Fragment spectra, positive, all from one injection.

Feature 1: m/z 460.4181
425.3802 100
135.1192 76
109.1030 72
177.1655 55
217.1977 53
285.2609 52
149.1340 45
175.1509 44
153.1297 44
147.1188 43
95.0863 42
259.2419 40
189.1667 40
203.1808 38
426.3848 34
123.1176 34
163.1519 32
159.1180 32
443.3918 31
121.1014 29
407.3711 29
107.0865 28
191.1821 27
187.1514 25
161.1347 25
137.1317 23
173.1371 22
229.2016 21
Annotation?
The ion is C30H54NO2+. Retention 882 s.

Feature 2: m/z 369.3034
127.0402 100 C6H7O3+
145.0521 28
99.0450 17 C5H7O2+
128.0432 9
257.1779 4
146.0560 3
What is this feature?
C22H41O4+; most likely C22H40O4 as [M+H]+. No structure assigned. Retention 885 s.

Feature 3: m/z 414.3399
137.0610 100 C8H9O2+
177.0930 77
397.3096 33 C27H41O2+ (NH3 lost)
137.1346 29
163.1503 29
191.1092 27
191.1808 23 C14H23+
149.1324 20 C11H17+
109.1015 19 C8H13+
205.1957 17 C15H25+
247.2442 15 C18H31+
95.0862 14 C7H11+
205.1257 13
163.0771 13
123.1169 13 C9H15+
81.0702 11 C6H9+
398.3120 9
177.1661 9
138.0642 8
151.0749 7 C9H11O2+
165.1642 7 C12H21+
192.1816 5
414.3384 5 C27H44NO2+ (precursor)
192.1173 5
178.0959 5
177.1305 5
315.2322 4 C21H31O2+ (C6H13N lost)
135.1188 4
Best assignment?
[M+NH4]+ of C27H40O2; a weak lead is delta-Tocotrienol, CC(C)=CCCC(C)=CCCC(C)=CCCC1(C)CCc2cc(O)cc(C)c2O1 or something close to it. Likely class: Prenol lipids. Retention 853 s.
Ranked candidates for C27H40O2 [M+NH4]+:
  delta-Tocotrienol, CC(C)=CCCC(C)=CCCC(C)=CCCC1(C)CCc2cc(O)cc(C)c2O1 (0.13)
  CC(C)=CCCC(C)=CCCC(C)=CCCC1(C)CCc2cc(O)c(C)cc2O1 (0.05)
  CC(C)=CCCC(C)=CCCC(C)=CCCC1(C)CCc2c(ccc(O)c2C)O1 (0.04)
  CC(C)=CCCC(C)=CCCC(C)=CCCC1(C)CCc2c(C)ccc(O)c2O1 (0.03)
  none of these (0.75)

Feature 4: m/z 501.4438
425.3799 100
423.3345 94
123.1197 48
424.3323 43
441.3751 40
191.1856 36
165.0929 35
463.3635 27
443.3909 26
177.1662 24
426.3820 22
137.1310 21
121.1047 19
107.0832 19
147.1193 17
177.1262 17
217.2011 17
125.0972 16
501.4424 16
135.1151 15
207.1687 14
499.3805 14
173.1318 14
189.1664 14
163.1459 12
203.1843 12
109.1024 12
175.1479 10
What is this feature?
Fragments with one fitting formula: 109.1024 C8H13+. No confident formula. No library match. Retention 862 s.

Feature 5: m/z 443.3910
165.0927 100
443.3887 100 C30H51O2+ (precursor)
425.3761 90 C30H49O+ (H2O lost)
191.1820 63
137.1328 62 C10H17+
426.3868 52
109.1025 51 C8H13+
441.3766 46
123.1188 46
423.3232 40
81.0691 37 C6H9+
191.1438 36 C13H19O+
121.1016 35 C9H13+
193.1632 34
231.1401 33 C15H19O2+
163.1489 33 C12H19+
149.1333 31 C11H17+
301.2515 30 C21H33O+
424.3297 28
135.1176 25 C10H15+
95.0872 24 C7H11+
205.1976 23
175.1512 23
423.3538 22
424.3603 22
341.2540 21
173.1340 21 C13H17+
287.2449 20
What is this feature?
Tentative composition C30H51O2+. Retention 847 s.

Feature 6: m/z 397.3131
203.1811 100 C15H23+
177.1290 26 C12H17O+
107.0497 18 C7H7O+
397.3158 18
204.1831 13
147.1161 9 C11H15+
109.1026 9 C8H13+
119.0869 8 C9H11+
95.0848 6 C7H11+
81.0691 6 C6H9+
178.1325 5
161.1329 5 C12H17+
123.1156 4 C9H15+
175.1510 4
105.0678 3
149.1301 2
107.0841 2
Best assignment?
[M+H]+ of C27H40O2; probably delta-Tocotrienol, CC(C)=CCCC(C)=CCCC(C)=CCCC1(C)CCc2cc(O)cc(C)c2O1 or a near isomer. Likely class: Prenol lipids. A better scan would help confirm this. Retention 834 s.
Ranked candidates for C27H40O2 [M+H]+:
  delta-Tocotrienol, CC(C)=CCCC(C)=CCCC(C)=CCCC1(C)CCc2cc(O)cc(C)c2O1 (0.18)
  none of these (0.82)

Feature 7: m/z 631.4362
295.1713 100 C20H23O2+
631.4288 33
205.1994 17
88.0153 17
265.1531 17
171.1222 16 C7H15N4O+
233.0306 15 C9H5N4O4+
98.9195 15
201.0489 14 C7H9N2O5+
124.1125 14 C8H14N+
296.1680 14
407.3842 13 C27H51O2+
547.7524 12
429.0841 12
211.1131 12 C15H15O+
353.1764 11
529.3969 11
257.2277 11 C19H29+
296.2683 11 C17H34N3O+
189.1470 11 C10H21O3+
194.1194 11 C11H16NO2+
482.8893 11
294.1507 10 C19H20NO2+
554.3927 10 C33H52N3O4+ (C2H7NO2 lost)
205.1140 10
283.1313 10
181.1063 10
231.1530 10
What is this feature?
Tentative composition C35H59N4O6+. Another ion of the same compound would help confirm this. Retention 789 s.

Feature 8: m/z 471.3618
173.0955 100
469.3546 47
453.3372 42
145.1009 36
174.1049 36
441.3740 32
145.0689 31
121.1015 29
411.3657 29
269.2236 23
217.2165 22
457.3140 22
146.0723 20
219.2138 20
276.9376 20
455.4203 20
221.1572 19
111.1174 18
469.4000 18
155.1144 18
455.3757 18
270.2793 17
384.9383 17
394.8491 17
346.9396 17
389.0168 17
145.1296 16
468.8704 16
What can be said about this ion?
Fragments with one fitting formula: 121.1015 C9H13+, 111.1174 C8H15+. No confident formula. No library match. Retention 819 s.

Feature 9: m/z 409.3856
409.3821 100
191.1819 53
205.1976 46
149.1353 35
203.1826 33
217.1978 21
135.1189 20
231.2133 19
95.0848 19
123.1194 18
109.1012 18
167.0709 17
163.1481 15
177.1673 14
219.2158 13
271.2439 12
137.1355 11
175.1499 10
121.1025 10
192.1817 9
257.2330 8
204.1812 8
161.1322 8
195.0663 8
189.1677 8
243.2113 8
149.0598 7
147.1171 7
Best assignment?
Tentative composition C30H49+. A better scan would help confirm this. Much of the strong signal is not assigned to this ion. Retention 861 s.

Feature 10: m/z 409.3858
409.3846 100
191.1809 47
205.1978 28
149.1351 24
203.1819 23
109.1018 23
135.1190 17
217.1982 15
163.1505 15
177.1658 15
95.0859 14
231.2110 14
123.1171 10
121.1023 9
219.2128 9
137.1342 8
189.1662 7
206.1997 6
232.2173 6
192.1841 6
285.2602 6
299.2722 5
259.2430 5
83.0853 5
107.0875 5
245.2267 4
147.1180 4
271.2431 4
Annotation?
Tentative composition C30H49+. A better scan would help confirm this. Retention 883 s.

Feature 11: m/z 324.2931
307.2657 100 C20H35O2+ (NH3 lost)
95.0851 98 C7H11+
81.0685 41 C6H9+
109.1013 38 C8H13+
261.2237 32 C18H29O+ (C2H9NO lost)
137.1321 30 C10H17+
243.2131 29 C18H27+ (C2H11NO2 lost)
177.1647 25 C13H21+
165.1298 23
177.1324 22
121.1036 20
123.1163 20 C9H15+
145.1014 19 C11H13+
307.2075 18
187.1526 17
163.1117 15 C11H15O+
159.1143 13
237.1843 13 C15H25O2+ (C5H13N lost)
161.1368 13
164.1156 12
308.2722 12
97.0985 12
133.1004 10 C10H13+
149.1295 10
262.2251 10
111.0816 10 C7H11O+
265.2258 9
147.1190 9
Identity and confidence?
Tentative composition C20H38NO2+. A better scan would help confirm this. Retention 821 s.

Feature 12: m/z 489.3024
177.1290 100 C12H17O+
107.0497 23 C7H7O+
178.1319 15
489.2979 11 C32H41O4+ (precursor)
83.0875 4
295.1714 3
149.1335 2
Which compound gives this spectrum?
Tentative composition C32H41O4+. Another ion of the same compound would help confirm this. Retention 763 s.

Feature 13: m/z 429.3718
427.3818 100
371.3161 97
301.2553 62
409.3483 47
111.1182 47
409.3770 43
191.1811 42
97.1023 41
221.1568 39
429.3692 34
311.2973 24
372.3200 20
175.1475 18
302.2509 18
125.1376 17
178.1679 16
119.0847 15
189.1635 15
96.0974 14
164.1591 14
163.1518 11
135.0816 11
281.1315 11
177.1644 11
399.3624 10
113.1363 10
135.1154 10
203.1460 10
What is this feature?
The ion is C29H49O2+. A better scan would help confirm this. Retention 872 s.

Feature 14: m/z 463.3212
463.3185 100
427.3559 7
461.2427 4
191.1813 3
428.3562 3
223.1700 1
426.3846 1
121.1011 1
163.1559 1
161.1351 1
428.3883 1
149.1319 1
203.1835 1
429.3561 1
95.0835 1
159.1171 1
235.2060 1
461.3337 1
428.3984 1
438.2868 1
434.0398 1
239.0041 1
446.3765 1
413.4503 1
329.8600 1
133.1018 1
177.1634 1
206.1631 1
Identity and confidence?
The ion is C29H44NaO3+. Another ion of the same compound would help confirm this. Retention 853 s.

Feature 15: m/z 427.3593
427.3585 100 C29H47O2+ (precursor)
425.3780 35
221.1557 21 C14H21O2+
409.3444 14 C29H45O+ (H2O lost)
149.1356 14
259.2066 14 C18H27O+
407.3644 13
247.2073 13 C17H27O+
109.1009 12 C8H13+
147.1190 11
123.1169 10 C9H15+
189.1640 9 C14H21+
241.1945 8 C18H25+
161.1326 8 C12H17+
205.1984 8
187.1519 8
229.1974 7
95.0871 7 C7H11+
191.1817 6
121.1010 6 C9H13+
408.3700 6
410.3516 5
215.1829 5
97.1015 5 C7H13+
219.2127 5 C16H27+
135.1204 5
217.1977 5
201.1635 5 C15H21+
Which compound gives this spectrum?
C29H47O2+; most likely C29H46O2 as [M+H]+. No structure assigned. Retention 767 s.

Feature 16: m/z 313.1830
313.1812 100 C20H25O3+ (precursor)
295.1695 19 C20H23O2+ (H2O lost)
123.0817 18 C8H11O+
217.1226 9 C14H17O2+ (C6H8O lost)
169.1021 9 C13H13+
191.1091 9
267.1827 9
285.1833 9 C19H25O2+ (CO lost)
225.1278 9 C16H17O+ (C4H8O2 lost)
161.0976 8 C11H13O+
239.1820 8
277.1612 8 C20H21O+ (2 H2O lost)
121.0633 7 C8H9O+
207.1184 7 C16H15+
253.1216 6 C17H17O2+ (C3H8O lost)
145.1061 6
175.1078 6
224.1163 6
197.1378 6
123.0427 6 C7H7O2+
209.1345 5 C16H17+
211.1106 5 C15H15O+
197.0963 5 C14H13O+
215.1086 5 C14H15O2+ (C6H10O lost)
149.0563 5
244.1477 5
105.0712 5 C8H9+
79.0517 5
Best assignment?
Tentative composition C20H25O3+. A better scan would help confirm this. Retention 759 s.

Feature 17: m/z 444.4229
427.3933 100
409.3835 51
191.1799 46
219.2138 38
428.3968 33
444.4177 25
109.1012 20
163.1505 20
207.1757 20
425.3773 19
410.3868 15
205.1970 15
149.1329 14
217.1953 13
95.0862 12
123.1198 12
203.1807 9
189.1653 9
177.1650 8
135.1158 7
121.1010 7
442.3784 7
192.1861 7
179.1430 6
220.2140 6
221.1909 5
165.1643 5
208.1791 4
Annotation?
Precursor loses NH3 to 427.3933, H2O + NH3 to 409.3835. Tentative formulas, best first: C30H54NO+ (79% of fragment height). If right, neutral C30H53NO, [M+H]+. Assuming C30H54NO+: fragment formulas: 427.3933 C30H51O+, 409.3835 C30H49+, 221.1909 C15H25O+, 217.1953 C16H25+, 207.1757 C14H23O+, 205.1970 C15H25+, 203.1807 C15H23+, 191.1799 C14H23+, 189.1653 C14H21+, 179.1430 C12H19O+, 177.1650 C13H21+, 165.1643 C12H21+, 149.1329 C11H17+, 135.1158 C10H15+, 121.1010 C9H13+, 109.1012 C8H13+, 95.0862 C7H11+. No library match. Retention 756 s.

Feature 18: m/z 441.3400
165.0923 100 C10H13O2+
423.3258 78 C29H43O2+ (H2O lost)
205.1246 31
424.3300 27
137.1336 25 C10H17+
231.1400 24 C15H19O2+
149.1329 24 C11H17+
81.0689 23 C6H9+
166.0961 16
123.1177 16 C9H15+
109.1023 15 C8H13+
273.1856 14 C18H25O2+
95.0857 14 C7H11+
205.1980 13
191.1076 13 C12H15O2+
341.2478 11 C23H33O2+
135.1181 10 C10H15+
191.1813 9 C14H23+
287.2022 8 C19H27O2+
121.1029 8
177.1657 8
203.1822 8
149.0967 7 C10H13O+
177.0909 7 C11H13O2+
163.1510 7
425.3316 6
189.1677 6
219.1400 6 C14H19O2+
Best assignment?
C29H45O3+; most likely C29H44O3 as [M+H]+. No structure assigned. Likely class: Prenol lipids. Retention 850 s.
Ranked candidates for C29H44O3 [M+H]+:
  Vatiquinone, CC(C)=CCCC(C)=CCCC(C)=CCCC(C)(O)CCC1=C(C)C(=O)C(C)=C(C)C1=O (0.18)
  13'-hydroxy-alpha-tocotrienol, CC(=CCCC(C)=CCCC(C)=CCCC1(C)CCc2c(C)c(O)c(C)c(C)c2O1)CO (0.06)
  none of these (0.76)

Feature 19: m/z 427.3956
427.3919 100 C30H51O+ (precursor)
425.3768 72
191.1811 61 C14H23+
409.3827 45 C30H49+ (H2O lost)
407.3674 45
163.1496 35 C12H19+
205.1958 32 C15H25+
109.1016 32 C8H13+
219.2132 30
135.1181 24 C10H15+
147.1168 23 C11H15+
123.1189 22
95.0858 21 C7H11+
149.1329 20 C11H17+
137.1331 20 C10H17+
408.3689 20
410.3859 19
207.1758 18 C14H23O+
175.1518 17
203.1794 17 C15H23+
161.1353 17
179.1447 16 C12H19O+
121.1028 15 C9H13+
201.1676 14
189.1652 12 C14H21+
217.1967 12 C16H25+
192.1878 12
231.2139 10
Which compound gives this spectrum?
The ion is C30H51O+. Retention 757 s.

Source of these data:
Acquired on: Maxis II q-TOF
Preparation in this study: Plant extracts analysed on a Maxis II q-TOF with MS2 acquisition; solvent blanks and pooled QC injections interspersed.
Run type: pooled QC
Title: Various plant parts
